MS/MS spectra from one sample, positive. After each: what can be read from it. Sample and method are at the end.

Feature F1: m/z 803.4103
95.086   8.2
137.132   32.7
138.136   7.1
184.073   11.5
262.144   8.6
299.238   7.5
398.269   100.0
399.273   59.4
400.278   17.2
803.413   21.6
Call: Small ions: 95.086 C7H11+. Observed at 831 s.

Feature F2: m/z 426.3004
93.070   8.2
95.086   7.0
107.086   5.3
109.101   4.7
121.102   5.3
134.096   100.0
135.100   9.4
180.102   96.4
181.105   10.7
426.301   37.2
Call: C27H40NO3+; most likely C27H39NO3 as [M+H]+. No structure assigned. Observed at 834 s.
Structure candidates for C27H39NO3 [M+H]+, most likely first: Spongidepsin, C#CCCCC1CC(C)CCC(C)CC(C)C(=O)N(C)C(Cc2ccccc2)C(=O)O1, p=44%; none of these, p=56%
Peak assignments: 426.301 = C27H40NO3+ (precursor); 180.102 = C10H14NO2+; 134.096 = C9H12N+; 109.101 = C8H13+; 107.086 = C8H11+; 95.086 = C7H11+; 93.070 = C7H9+

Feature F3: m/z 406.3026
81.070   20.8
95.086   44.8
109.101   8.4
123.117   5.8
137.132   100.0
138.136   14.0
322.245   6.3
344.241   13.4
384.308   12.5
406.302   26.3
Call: Small ions: 95.086 C7H11+, 81.070 C6H9+. Observed at 840 s.

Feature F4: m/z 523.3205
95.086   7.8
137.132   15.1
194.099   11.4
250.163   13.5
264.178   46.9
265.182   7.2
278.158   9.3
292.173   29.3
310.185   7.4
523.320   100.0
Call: Formula candidates: C28H47N2O5S+ (100% of fragment height). Small ions: 95.086 C7H11+. Observed at 844 s.

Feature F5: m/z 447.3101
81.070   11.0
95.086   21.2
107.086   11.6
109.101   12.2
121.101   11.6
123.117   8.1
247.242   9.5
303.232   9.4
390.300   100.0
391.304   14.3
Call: Ion formula C27H43O5+; adduct and structure open. A better scan would help confirm this. Some main peaks are unassigned, so the spectrum may be mixed. Observed at 846 s.

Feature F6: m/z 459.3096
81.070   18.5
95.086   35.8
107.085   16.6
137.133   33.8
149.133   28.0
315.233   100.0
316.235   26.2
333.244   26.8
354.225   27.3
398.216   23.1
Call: C28H43O5+; most likely C28H42O5 as [M+H]+. No structure assigned. Observed at 848 s.
Structure candidates for C28H42O5 [M+H]+, most likely first: Chaxine B, CC(C)C(C)C=CC(C)C1CCC2C(=CC(=O)OC3(C)CCC(O)CC3=O)C(=O)CCC21C, p=19%; CC(C)C(C)C=CC(C)C1CCC2C(=CC(=O)OC3CCC(C)(O)C(=O)C3)C(=O)CCC21C, p=13%; none of these, p=68%
Peak assignments: 333.244 = C21H33O3+; 315.233 = C21H31O2+; 149.133 = C11H17+; 107.085 = C8H11+; 95.086 = C7H11+; 81.070 = C6H9+

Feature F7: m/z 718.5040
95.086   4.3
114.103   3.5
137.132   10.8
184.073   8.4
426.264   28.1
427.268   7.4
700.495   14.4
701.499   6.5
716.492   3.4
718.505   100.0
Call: Formula candidates: C38H73NO9P+ (95% of fragment height). The first would be C38H72NO9P as [M+H]+. Under C38H73NO9P+: fragment formulas: 700.495 C38H71NO8P+, 426.264 C19H41NO7P+, 184.073 C5H15NO4P+, 95.086 C7H11+. Neutral losses: H2O to 700.495. Observed at 849 s.

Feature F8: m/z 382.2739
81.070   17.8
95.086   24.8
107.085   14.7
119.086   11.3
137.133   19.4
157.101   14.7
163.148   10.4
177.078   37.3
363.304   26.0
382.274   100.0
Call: Tentative composition C25H36NO2+. Observed at 856 s.
Peak assignments: 382.274 = C25H36NO2+ (precursor); 163.148 = C12H19+; 157.101 = C12H13+; 119.086 = C9H11+; 107.085 = C8H11+; 95.086 = C7H11+; 81.070 = C6H9+

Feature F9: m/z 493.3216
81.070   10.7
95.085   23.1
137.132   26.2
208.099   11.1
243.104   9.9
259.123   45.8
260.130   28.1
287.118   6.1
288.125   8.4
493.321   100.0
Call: Small ions: 95.085 C7H11+, 81.070 C6H9+. Observed at 860 s.

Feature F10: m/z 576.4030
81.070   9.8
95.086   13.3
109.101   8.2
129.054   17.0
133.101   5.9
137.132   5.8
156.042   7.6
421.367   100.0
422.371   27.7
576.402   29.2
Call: Tentative composition C30H59NO7P+. Observed at 875 s.
Peak assignments: 576.402 = C30H59NO7P+ (precursor); 421.367 = C27H49O3+; 156.042 = C3H11NO4P+; 133.101 = C10H13+; 129.054 = C6H9O3+; 109.101 = C8H13+; 95.086 = C7H11+; 81.070 = C6H9+

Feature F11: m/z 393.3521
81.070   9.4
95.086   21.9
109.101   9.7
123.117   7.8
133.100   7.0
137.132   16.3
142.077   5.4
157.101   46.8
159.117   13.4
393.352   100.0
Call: Tentative composition C29H45+. This ion alone may not settle the call. Observed at 877 s.
Peak assignments: 393.352 = C29H45+ (precursor); 159.117 = C12H15+; 157.101 = C12H13+; 133.100 = C10H13+; 109.101 = C8H13+; 95.086 = C7H11+; 81.070 = C6H9+

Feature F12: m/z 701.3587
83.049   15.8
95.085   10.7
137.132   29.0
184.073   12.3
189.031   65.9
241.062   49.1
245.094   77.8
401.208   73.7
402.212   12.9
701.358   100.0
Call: Tentative composition C35H59O10P2+. Observed at 880 s.
Peak assignments: 701.358 = C35H59O10P2+ (precursor); 401.208 = C20H34O6P+; 245.094 = C11H18O4P+; 241.062 = C11H14O4P+; 189.031 = C7H10O4P+; 95.085 = C7H11+; 83.049 = C5H7O+

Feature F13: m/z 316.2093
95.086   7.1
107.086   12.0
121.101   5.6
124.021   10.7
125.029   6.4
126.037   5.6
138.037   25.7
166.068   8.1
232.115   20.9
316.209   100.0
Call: Tentative composition C20H30NS+. Observed at 884 s.
Peak assignments: 316.209 = C20H30NS+ (precursor); 232.115 = C14H18NS+ (C6H12 lost); 166.068 = C9H12NS+; 138.037 = C7H8NS+; 126.037 = C6H8NS+; 124.021 = C6H6NS+; 107.086 = C8H11+; 95.086 = C7H11+

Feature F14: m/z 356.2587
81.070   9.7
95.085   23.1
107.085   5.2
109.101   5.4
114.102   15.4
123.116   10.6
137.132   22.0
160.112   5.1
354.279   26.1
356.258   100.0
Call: C23H34NO2+; most likely C23H33NO2 as [M+H]+. No structure assigned. Observed at 886 s.
Peak assignments: 356.258 = C23H34NO2+ (precursor); 160.112 = C11H14N+; 109.101 = C8H13+; 107.085 = C8H11+; 95.085 = C7H11+; 81.070 = C6H9+

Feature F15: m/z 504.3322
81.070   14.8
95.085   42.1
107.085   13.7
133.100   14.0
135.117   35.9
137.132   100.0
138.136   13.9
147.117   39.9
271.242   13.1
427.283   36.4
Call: C29H46NO6+; most likely C29H42O6 as [M+NH4]+. No structure assigned. Observed at 886 s.
Peak assignments: 427.283 = C27H39O4+ (C2H7NO2 lost); 271.242 = C20H31+; 147.117 = C11H15+; 135.117 = C10H15+; 133.100 = C10H13+; 107.085 = C8H11+; 95.085 = C7H11+; 81.070 = C6H9+

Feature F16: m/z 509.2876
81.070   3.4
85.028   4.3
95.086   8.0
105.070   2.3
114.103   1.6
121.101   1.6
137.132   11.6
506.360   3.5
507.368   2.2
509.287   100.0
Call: C29H42NaO6+; most likely C29H42O6 as [M+Na]+. No structure assigned. This ion alone may not settle the call. Observed at 887 s.
Peak assignments: 509.287 = C29H42NaO6+ (precursor); 105.070 = C8H9+; 95.086 = C7H11+; 85.028 = C4H5O2+; 81.070 = C6H9+

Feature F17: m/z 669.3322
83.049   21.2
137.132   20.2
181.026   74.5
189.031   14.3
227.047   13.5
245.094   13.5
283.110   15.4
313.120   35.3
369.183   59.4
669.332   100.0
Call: Tentative composition C34H55O9P2+. Observed at 891 s.
Peak assignments: 669.332 = C34H55O9P2+ (precursor); 369.183 = C19H30O5P+; 189.031 = C7H10O4P+; 181.026 = C5H10O5P+; 83.049 = C5H7O+

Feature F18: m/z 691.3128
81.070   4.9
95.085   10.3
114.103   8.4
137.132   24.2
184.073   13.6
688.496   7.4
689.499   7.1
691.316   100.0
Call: Small ions: 95.085 C7H11+, 81.070 C6H9+. Observed at 893 s.

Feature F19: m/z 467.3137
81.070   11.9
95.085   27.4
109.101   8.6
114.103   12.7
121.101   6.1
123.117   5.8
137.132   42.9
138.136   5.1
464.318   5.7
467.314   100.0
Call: Tentative composition C28H44NaO4+. This ion alone may not settle the call. Observed at 894 s.
Peak assignments: 467.314 = C28H44NaO4+ (precursor); 109.101 = C8H13+; 95.085 = C7H11+; 81.070 = C6H9+

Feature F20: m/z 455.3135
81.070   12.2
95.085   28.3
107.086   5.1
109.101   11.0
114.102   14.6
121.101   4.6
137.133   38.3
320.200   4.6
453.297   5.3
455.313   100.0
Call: Tentative composition C27H44NaO4+. Observed at 895 s.
Peak assignments: 455.313 = C27H44NaO4+ (precursor); 109.101 = C8H13+; 107.086 = C8H11+; 95.085 = C7H11+; 81.070 = C6H9+

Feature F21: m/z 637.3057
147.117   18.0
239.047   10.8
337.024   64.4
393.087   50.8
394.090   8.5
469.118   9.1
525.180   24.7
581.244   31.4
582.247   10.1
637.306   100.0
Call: Tentative composition C33H51O8P2+. Observed at 900 s.
Structure candidates for C33H50O8P2 [M+H]+, most likely first: CC(C)(C)c1ccc(OP2(=O)OCC3(CO2)COP(=O)(Oc2ccc(C(C)(C)C)cc2C(C)(C)C)OC3)c(C(C)(C)C)c1, p=47%; none of these, p=53%
Peak assignments: 637.306 = C33H51O8P2+ (precursor); 581.244 = C29H43O8P2+ (C4H8 lost); 525.180 = C25H35O8P2+; 469.118 = C21H27O8P2+; 393.087 = C15H23O8P2+; 239.047 = C11H12O4P+; 147.117 = C11H15+

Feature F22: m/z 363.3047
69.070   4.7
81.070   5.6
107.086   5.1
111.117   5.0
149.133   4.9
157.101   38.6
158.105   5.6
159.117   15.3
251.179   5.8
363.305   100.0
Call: Tentative composition C27H39+. Observed at 902 s.
Structure candidates for C27H42O2 [M+H-2H2O]+, most likely first: CC(C)=CCCC(C)C1CCC2C3=CC=C4CC(O)CC(O)C4(C)C3CCC21C, p=18%; CC(C)=CCCC(C)C1CCC2C(C=CC3=C(C)C(O)CC(O)C3)=CCCC21C, p=7%; CC(C)CC=CC(C)C1CCC2C3=CC=C4C(O)C(O)CCC4(C)C3CCC21C (in silico), p=3%; none of these, p=72%
Peak assignments: 363.305 = C27H39+ (precursor); 251.179 = C19H23+; 159.117 = C12H15+; 157.101 = C12H13+; 149.133 = C11H17+; 111.117 = C8H15+; 107.086 = C8H11+; 81.070 = C6H9+; 69.070 = C5H9+

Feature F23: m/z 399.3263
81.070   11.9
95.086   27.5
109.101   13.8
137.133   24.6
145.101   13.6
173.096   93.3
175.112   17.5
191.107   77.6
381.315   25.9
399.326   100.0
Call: [M+H]+ of C27H42O2; a weak lead is CC(C)CCCC(C)C1CCC2C3=C(CCC21C)C1(C)CCC(O)CC1=CC3=O or something close to it. Class: Steroids and steroid derivatives. Observed at 902 s.
Structure candidates for C27H42O2 [M+H]+, most likely first: CC(C)CCCC(C)C1CCC2C3=C(CCC21C)C1(C)CCC(O)CC1=CC3=O, p=44%; CC1=C(C=CC2=CCCC3(C)C2CCC3C(C)CCCC(C)C)CC(O)CC1=O, p=6%; none of these, p=50%
Peak assignments: 399.326 = C27H43O2+ (precursor); 381.315 = C27H41O+ (H2O lost); 191.107 = C12H15O2+; 175.112 = C12H15O+; 173.096 = C12H13O+; 145.101 = C11H13+; 109.101 = C8H13+; 95.086 = C7H11+; 81.070 = C6H9+

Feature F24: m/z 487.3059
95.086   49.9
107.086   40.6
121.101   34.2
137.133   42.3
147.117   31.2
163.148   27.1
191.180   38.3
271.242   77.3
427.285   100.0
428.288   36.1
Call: Tentative composition C29H43O6+. Observed at 905 s.
Peak assignments: 427.285 = C27H39O4+ (C2H4O2 lost); 271.242 = C20H31+; 191.180 = C14H23+; 163.148 = C12H19+; 147.117 = C11H15+; 107.086 = C8H11+; 95.086 = C7H11+

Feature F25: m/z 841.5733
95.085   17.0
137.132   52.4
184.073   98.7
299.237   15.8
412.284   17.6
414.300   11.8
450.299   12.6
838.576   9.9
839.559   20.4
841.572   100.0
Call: Small ions: 95.085 C7H11+. Observed at 909 s.

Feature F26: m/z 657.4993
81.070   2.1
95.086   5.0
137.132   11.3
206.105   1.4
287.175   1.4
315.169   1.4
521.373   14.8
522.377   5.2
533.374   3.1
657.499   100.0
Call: Small ions: 95.086 C7H11+, 81.070 C6H9+. Observed at 910 s.

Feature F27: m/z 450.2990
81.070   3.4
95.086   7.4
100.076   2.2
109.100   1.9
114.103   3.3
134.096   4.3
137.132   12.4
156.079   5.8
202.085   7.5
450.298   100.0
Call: Small ions: 134.096 C9H12N+, 95.086 C7H11+, 81.070 C6H9+. Observed at 914 s.

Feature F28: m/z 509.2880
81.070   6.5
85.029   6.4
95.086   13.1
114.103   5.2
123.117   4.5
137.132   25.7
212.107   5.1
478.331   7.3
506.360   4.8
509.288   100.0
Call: Small ions: 95.086 C7H11+, 85.029 C4H5O2+, 81.070 C6H9+. Observed at 914 s.

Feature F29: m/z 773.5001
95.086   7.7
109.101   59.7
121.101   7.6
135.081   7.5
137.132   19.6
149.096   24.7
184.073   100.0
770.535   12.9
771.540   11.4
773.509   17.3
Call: Small ions: 109.101 C8H13+, 95.086 C7H11+. Observed at 916 s.

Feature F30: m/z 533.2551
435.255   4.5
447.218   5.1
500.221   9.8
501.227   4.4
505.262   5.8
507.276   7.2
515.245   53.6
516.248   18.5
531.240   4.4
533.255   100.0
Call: Tentative composition C33H33N4O3+. A better scan would help confirm this. Observed at 917 s.
Peak assignments: 533.255 = C33H33N4O3+ (precursor); 515.245 = C33H31N4O2+ (H2O lost); 505.262 = C32H33N4O2+ (CO lost); 447.218 = C29H27N4O+ (C4H6O2 lost); 435.255 = C29H31N4+ (C4H2O3 lost)

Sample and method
Organism or sample type: Dictyonella (sponge)
This injection: material: frozen sponge tissue; method: C18 reversed phase, positive ESI, Bruker ImpactII Qq-TOF; setting: Solomon Islands; extract: dichloromethane-methanol (1:1)
Project: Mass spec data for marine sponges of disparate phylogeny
Keywords: Marine sponge, Natural products
Accession: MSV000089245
